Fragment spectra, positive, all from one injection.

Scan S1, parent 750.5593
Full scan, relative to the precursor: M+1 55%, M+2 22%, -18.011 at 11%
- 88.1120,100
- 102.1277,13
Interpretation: Small ions: 102.1277 C6H16N+, 88.1120 C5H14N+. Retention 1598 s. Energy setting: 27.5.

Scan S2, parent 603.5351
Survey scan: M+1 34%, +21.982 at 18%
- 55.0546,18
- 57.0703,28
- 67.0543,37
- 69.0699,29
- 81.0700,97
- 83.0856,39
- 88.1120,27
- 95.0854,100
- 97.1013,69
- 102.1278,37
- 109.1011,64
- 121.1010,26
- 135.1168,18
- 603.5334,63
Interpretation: Small ions: 135.1168 C10H15+, 121.1010 C9H13+, 109.1011 C8H13+, 102.1278 C6H16N+, 97.1013 C7H13+, 95.0854 C7H11+, 88.1120 C5H14N+, 83.0856 C6H11+, 81.0700 C6H9+, 69.0699 C5H9+, 67.0543 C5H7+, 57.0703 C4H9+, 55.0546 C4H7+. Candidate ion formulas, none certain: C40H67N4+ (score 0.09, explains 81%). Retention 1596 s. Energy setting: 27.5.

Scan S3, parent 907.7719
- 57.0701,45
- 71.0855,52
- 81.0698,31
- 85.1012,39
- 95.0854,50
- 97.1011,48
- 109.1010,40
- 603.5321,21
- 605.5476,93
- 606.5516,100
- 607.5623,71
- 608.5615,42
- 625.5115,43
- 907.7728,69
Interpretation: Tentative composition C59H103O6+. Another ion of the same compound would help confirm this. The spectrum may be mixed. Retention 1578 s. Energy setting: 27.5.
Peak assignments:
57.0701 C4H9+
71.0855 C5H11+
81.0698 C6H9+
85.1012 C6H13+
95.0854 C7H11+
97.1011 C7H13+
109.1010 C8H13+
603.5321 C39H71O4+
605.5476 C39H73O4+
907.7728 C59H103O6+ precursor

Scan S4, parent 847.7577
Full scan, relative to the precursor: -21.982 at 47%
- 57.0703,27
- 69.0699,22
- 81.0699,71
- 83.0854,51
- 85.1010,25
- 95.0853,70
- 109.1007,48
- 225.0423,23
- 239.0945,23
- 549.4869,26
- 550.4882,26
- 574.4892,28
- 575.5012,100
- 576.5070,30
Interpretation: Tentative composition C53H100NO6+. Retention 1576 s. Energy setting: 27.5.

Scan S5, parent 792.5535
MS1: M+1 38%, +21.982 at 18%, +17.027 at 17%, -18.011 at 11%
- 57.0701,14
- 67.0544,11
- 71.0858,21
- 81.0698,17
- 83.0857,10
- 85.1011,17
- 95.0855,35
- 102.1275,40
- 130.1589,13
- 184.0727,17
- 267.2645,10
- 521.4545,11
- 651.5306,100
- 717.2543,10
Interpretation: Composition C45H79NO8P+; not identified further. Likely class: Glycerophospholipids. Retention 1588 s. Energy setting: 27.5.
Peak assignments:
57.0701 C4H9+
67.0544 C5H7+
71.0858 C5H11+
81.0698 C6H9+
83.0857 C6H11+
85.1011 C6H13+
95.0855 C7H11+
102.1275 C6H16N+
130.1589 C8H20N+
521.4545 C33H61O4+

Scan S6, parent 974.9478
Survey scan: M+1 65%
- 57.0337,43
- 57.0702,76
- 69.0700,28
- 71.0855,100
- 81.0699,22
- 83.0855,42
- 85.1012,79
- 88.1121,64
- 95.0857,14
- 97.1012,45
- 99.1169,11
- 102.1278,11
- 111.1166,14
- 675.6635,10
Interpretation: Small ions: 111.1166 C8H15+, 102.1278 C6H16N+, 99.1169 C7H15+, 97.1012 C7H13+, 95.0857 C7H11+, 88.1121 C5H14N+, 85.1012 C6H13+, 83.0855 C6H11+, 81.0699 C6H9+, 71.0855 C5H11+, 69.0700 C5H9+, 57.0702 C4H9+, 57.0337 C3H5O+. Retention 1591 s. Energy setting: 27.5.

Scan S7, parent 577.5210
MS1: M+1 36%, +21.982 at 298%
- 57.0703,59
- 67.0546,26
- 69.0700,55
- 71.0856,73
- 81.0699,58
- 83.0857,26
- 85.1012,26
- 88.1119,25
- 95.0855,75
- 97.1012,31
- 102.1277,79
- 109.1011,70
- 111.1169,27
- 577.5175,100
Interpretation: Composition C37H69O4+; not identified further. Likely class: Glycerolipids. Retention 1580 s. Energy setting: 27.5.
Peak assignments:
57.0703 C4H9+
67.0546 C5H7+
69.0700 C5H9+
71.0856 C5H11+
81.0699 C6H9+
83.0857 C6H11+
85.1012 C6H13+
95.0855 C7H11+
97.1012 C7H13+
109.1011 C8H13+
111.1169 C8H15+
577.5175 C37H69O4+ precursor

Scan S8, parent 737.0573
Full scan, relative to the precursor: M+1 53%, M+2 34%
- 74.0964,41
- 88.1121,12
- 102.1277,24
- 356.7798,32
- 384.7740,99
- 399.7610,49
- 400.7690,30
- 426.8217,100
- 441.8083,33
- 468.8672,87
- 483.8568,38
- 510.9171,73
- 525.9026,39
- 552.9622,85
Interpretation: Small ions: 102.1277 C6H16N+, 88.1121 C5H14N+, 74.0964 C4H12N+. Retention 1588 s. Energy setting: 27.5.

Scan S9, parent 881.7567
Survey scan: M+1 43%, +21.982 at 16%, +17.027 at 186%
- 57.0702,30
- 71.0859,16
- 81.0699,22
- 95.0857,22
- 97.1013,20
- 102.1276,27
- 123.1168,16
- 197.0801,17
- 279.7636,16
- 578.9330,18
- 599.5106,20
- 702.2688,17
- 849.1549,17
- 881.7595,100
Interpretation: Tentative composition C55H102NaO6+. Retention 1595 s. Energy setting: 27.5.
Peak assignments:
57.0702 C4H9+
71.0859 C5H11+
81.0699 C6H9+
95.0857 C7H11+
97.1013 C7H13+
123.1168 C9H15+
197.0801 C10H13O4+
881.7595 C55H102NaO6+ precursor

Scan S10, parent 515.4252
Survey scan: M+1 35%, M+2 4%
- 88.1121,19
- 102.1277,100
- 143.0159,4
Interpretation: Small ions: 102.1277 C6H16N+, 88.1121 C5H14N+. Retention 1592 s. Energy setting: 27.5.

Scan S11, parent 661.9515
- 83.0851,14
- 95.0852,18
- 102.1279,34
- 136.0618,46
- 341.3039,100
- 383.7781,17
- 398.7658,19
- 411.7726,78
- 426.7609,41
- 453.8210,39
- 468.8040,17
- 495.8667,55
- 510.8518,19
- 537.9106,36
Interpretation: Small ions: 136.0618 C5H6N5+, 102.1279 C6H16N+, 95.0852 C7H11+, 83.0851 C6H11+. Retention 1589 s. Energy setting: 27.5.

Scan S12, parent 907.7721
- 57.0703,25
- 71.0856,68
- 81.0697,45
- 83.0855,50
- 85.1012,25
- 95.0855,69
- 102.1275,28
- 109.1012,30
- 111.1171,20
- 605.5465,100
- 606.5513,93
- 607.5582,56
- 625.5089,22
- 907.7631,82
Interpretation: Small ions: 111.1171 C8H15+, 109.1012 C8H13+, 102.1275 C6H16N+, 95.0855 C7H11+, 85.1012 C6H13+, 83.0855 C6H11+, 81.0697 C6H9+, 71.0856 C5H11+, 57.0703 C4H9+. The spectrum may be mixed. Retention 1589 s. Energy setting: 27.5.

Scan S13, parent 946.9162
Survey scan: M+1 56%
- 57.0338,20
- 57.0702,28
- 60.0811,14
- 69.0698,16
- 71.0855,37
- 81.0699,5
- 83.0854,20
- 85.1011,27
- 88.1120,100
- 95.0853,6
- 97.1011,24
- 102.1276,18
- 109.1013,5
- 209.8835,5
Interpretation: Tentative composition C61H120NO5+. Another ion of the same compound would help confirm this. Retention 1577 s. Energy setting: 27.5.
Peak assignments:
57.0338 C3H5O+
57.0702 C4H9+
60.0811 C3H10N+
69.0698 C5H9+
71.0855 C5H11+
81.0699 C6H9+
83.0854 C6H11+
85.1011 C6H13+
88.1120 C5H14N+
95.0853 C7H11+
97.1011 C7H13+
102.1276 C6H16N+
109.1013 C8H13+

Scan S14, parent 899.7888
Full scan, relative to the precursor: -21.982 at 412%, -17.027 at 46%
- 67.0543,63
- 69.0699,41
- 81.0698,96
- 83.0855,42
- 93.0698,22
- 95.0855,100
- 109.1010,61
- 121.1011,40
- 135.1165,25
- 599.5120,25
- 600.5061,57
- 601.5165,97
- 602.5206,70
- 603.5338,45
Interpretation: Composition C57H104NO6+; not identified further. Likely class: Glycerolipids. The selected precursor is its M+1 isotope peak. Retention 1594 s. Energy setting: 27.5.

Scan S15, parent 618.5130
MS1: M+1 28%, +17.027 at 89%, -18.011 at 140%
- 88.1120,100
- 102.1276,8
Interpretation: Small ions: 102.1276 C6H16N+, 88.1120 C5H14N+. Retention 1572 s. Energy setting: 27.5.

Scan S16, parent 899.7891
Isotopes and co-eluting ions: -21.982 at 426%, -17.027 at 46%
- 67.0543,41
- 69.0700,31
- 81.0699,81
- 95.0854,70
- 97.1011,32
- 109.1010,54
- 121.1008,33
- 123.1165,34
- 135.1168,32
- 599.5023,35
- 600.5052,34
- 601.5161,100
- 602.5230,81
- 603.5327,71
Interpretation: Tentative composition C57H104NO6+. Retention 1583 s. Energy setting: 27.5.

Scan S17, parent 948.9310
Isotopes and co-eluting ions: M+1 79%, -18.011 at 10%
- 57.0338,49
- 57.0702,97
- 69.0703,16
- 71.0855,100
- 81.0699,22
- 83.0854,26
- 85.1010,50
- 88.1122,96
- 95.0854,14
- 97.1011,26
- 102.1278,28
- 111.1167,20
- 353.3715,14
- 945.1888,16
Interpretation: Small ions: 111.1167 C8H15+, 102.1278 C6H16N+, 97.1011 C7H13+, 95.0854 C7H11+, 88.1122 C5H14N+, 85.1010 C6H13+, 83.0854 C6H11+, 81.0699 C6H9+, 71.0855 C5H11+, 69.0703 C5H9+, 57.0702 C4H9+, 57.0338 C3H5O+. Retention 1598 s. Energy setting: 27.5.

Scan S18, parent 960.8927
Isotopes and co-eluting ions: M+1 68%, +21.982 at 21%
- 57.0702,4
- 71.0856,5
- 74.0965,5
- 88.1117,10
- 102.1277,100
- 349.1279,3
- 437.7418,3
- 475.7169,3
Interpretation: Tentative composition C61H118NO6+. Retention 1583 s. Energy setting: 27.5.
Peak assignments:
57.0702 C4H9+
71.0856 C5H11+

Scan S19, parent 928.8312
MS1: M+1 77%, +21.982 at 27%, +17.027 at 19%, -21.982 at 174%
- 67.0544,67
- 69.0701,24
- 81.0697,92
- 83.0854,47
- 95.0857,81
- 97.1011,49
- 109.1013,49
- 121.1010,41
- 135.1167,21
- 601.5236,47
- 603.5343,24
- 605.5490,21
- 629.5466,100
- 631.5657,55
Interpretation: Composition C59H110NO6+; not identified further. Likely class: Glycerolipids. Retention 1575 s. Energy setting: 27.5.
Peak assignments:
67.0544 C5H7+
69.0701 C5H9+
81.0697 C6H9+
83.0854 C6H11+
95.0857 C7H11+
97.1011 C7H13+
109.1013 C8H13+
121.1010 C9H13+
135.1167 C10H15+
603.5343 C39H71O4+
605.5490 C39H73O4+
631.5657 C41H75O4+

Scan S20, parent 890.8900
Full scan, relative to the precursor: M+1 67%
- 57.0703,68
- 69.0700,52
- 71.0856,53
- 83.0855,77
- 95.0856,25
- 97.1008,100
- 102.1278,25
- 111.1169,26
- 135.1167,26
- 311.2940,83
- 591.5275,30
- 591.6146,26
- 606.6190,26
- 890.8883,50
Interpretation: Small ions: 135.1167 C10H15+, 111.1169 C8H15+, 102.1278 C6H16N+, 97.1008 C7H13+, 95.0856 C7H11+, 83.0855 C6H11+, 71.0856 C5H11+, 69.0700 C5H9+, 57.0703 C4H9+. Retention 1591 s. Energy setting: 27.5.

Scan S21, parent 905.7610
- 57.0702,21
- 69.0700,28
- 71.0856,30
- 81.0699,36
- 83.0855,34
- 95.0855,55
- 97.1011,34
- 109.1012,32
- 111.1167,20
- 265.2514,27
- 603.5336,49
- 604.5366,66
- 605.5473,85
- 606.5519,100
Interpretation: Small ions: 111.1167 C8H15+, 109.1012 C8H13+, 97.1011 C7H13+, 95.0855 C7H11+, 83.0855 C6H11+, 81.0699 C6H9+, 71.0856 C5H11+, 69.0700 C5H9+, 57.0702 C4H9+. The spectrum may be mixed. Retention 1576 s. Energy setting: 27.5.

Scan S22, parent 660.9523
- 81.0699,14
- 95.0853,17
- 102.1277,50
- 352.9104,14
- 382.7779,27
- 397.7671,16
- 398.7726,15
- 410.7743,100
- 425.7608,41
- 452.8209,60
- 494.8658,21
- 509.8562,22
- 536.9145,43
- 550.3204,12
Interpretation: Reads as inorganic or metal-containing ion. Retention 1590 s. Energy setting: 27.5.

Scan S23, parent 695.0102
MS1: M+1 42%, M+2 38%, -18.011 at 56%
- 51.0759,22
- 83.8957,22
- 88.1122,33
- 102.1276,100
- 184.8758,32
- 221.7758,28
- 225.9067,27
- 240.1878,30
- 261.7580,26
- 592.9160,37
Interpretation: Small ions: 102.1276 C6H16N+, 88.1122 C5H14N+. Retention 1585 s. Energy setting: 27.5.

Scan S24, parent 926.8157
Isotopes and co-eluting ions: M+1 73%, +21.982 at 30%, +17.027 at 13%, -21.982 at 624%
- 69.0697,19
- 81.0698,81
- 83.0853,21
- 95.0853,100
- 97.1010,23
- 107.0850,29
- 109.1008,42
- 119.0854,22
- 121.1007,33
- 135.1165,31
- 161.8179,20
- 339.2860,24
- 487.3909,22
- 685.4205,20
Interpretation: Tentative composition C59H108NO6+. Retention 1586 s. Energy setting: 27.5.
Peak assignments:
69.0697 C5H9+
81.0698 C6H9+
83.0853 C6H11+
95.0853 C7H11+
97.1010 C7H13+
107.0850 C8H11+
109.1008 C8H13+
119.0854 C9H11+
121.1007 C9H13+
135.1165 C10H15+
487.3909 C35H51O+

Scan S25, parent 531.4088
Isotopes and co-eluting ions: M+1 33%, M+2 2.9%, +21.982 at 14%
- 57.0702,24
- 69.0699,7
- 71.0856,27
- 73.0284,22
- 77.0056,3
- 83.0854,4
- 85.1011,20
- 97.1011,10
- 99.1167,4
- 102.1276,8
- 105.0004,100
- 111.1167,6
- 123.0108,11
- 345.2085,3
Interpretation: [M+H]+ of C30H58O5S; probably CCCCCCCCCCCCOC(=O)CCSCCC(=O)OCCCCCCC(O)CCCCC or a near isomer. Likely class: Carboxylic acids and derivatives. Retention 1587 s. Energy setting: 27.5.
Peak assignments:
57.0702 C4H9+
69.0699 C5H9+
71.0856 C5H11+
73.0284 C3H5O2+
83.0854 C6H11+
85.1011 C6H13+
97.1011 C7H13+
105.0004 C3H5O2S+
111.1167 C8H15+
123.0108 C3H7O3S+
Possible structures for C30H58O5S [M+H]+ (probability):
Didodecyl 3,3'-sulphinylbispropionate, CCCCCCCCCCCCOC(=O)CC[S+]([O-])CCC(=O)OCCCCCCCCCCCC, p=30%
CCCCCCCCCCCCOC(=O)CCSCCC(=O)OCCCCCCC(O)CCCCC, p=5%
CCCCCCCCCCCCOC(=O)CCSCC(O)C(=O)OCCCCCCCCCCCC, p=4%
CC(C)CCCCCCCCCOC(=O)CC[S+]([O-])CCC(=O)OCCCCCCCCCC(C)C (in silico), p=3%
CCCCCCCCCCCCOC(=O)CCSCCC(=O)OCCCCCCCCCCCCO (in silico), p=3%
something else, p=55%

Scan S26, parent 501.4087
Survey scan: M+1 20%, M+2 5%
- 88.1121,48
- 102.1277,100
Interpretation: Small ions: 102.1277 C6H16N+, 88.1121 C5H14N+. Candidate ion formulas, none certain: C28H57N2O3S+ (score 0.18, explains 95%). Retention 1594 s. Energy setting: 27.5.

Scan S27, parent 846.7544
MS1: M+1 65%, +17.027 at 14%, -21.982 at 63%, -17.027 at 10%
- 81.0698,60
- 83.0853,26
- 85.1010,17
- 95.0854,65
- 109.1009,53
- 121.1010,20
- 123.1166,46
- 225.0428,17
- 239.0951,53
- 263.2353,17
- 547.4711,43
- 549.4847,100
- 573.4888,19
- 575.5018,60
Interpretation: Composition C53H100NO6+; not identified further. Likely class: Glycerolipids. Retention 1579 s. Energy setting: 27.5.
Peak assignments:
81.0698 C6H9+
83.0853 C6H11+
85.1010 C6H13+
95.0854 C7H11+
109.1009 C8H13+
121.1010 C9H13+
123.1166 C9H15+
547.4711 C35H63O4+
573.4888 C37H65O4+
575.5018 C37H67O4+

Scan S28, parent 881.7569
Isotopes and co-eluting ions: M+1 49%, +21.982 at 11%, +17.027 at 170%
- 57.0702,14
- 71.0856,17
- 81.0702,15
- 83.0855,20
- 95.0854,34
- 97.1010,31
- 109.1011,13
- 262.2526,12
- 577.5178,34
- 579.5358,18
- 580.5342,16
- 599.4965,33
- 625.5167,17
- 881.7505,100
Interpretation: Tentative composition C55H102NaO6+. Retention 1574 s. Energy setting: 27.5.
Peak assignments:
57.0702 C4H9+
71.0856 C5H11+
81.0702 C6H9+
83.0855 C6H11+
95.0854 C7H11+
97.1010 C7H13+
109.1011 C8H13+
579.5358 C37H71O4+
625.5167 C39H70NaO4+
881.7505 C55H102NaO6+ precursor

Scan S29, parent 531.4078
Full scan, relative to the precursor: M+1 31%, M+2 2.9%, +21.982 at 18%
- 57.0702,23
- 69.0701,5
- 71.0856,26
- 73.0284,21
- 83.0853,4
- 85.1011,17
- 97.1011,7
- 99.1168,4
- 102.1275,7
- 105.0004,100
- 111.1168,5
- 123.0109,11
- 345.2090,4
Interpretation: [M+H]+ of C30H58O5S; probably CCCCCCCCCCCCOC(=O)CCSCCC(=O)OCCCCCCC(O)CCCCC or a near isomer. Likely class: Carboxylic acids and derivatives. Retention 1597 s. Energy setting: 27.5.
Peak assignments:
57.0702 C4H9+
69.0701 C5H9+
71.0856 C5H11+
73.0284 C3H5O2+
83.0853 C6H11+
85.1011 C6H13+
97.1011 C7H13+
105.0004 C3H5O2S+
111.1168 C8H15+
123.0109 C3H7O3S+
345.2090 C18H33O4S+ loss of C12H26O
Possible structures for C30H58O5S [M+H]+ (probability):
Didodecyl 3,3'-sulphinylbispropionate, CCCCCCCCCCCCOC(=O)CC[S+]([O-])CCC(=O)OCCCCCCCCCCCC, p=30%
CCCCCCCCCCCCOC(=O)CCSCCC(=O)OCCCCCCC(O)CCCCC, p=5%
CCCCCCCCCCCCOC(=O)CCSCC(O)C(=O)OCCCCCCCCCCCC, p=4%
CC(C)CCCCCCCCCOC(=O)CC[S+]([O-])CCC(=O)OCCCCCCCCCC(C)C (in silico), p=3%
CCCCCCCCCCCCOC(=O)CCSCCC(=O)OCCCCCCCCCCCCO (in silico), p=3%
something else, p=55%

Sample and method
MS platform: Thermo Q Exactive Orbitrap
Study design: Heart lipidomics of wild type and CHCHD10 S55L heterozygous knock-in mice fed a control or high fat diet from in utero until 75 days. The study tests how high fat diet alters the heart lipid profile in mutant versus wild type mice.
Sample: method: positive mode; run type: pooled QC; treatment: High Fat Diet; genotype: CHCHD10 S55L Het; chromatography: Reversed phase; Imtakt Cadenza CD-C18 (150 x 2.1mm, 3um)
Study: Effect of high fat diet on heart lipidome in CHCHD10 mutant mice
Repository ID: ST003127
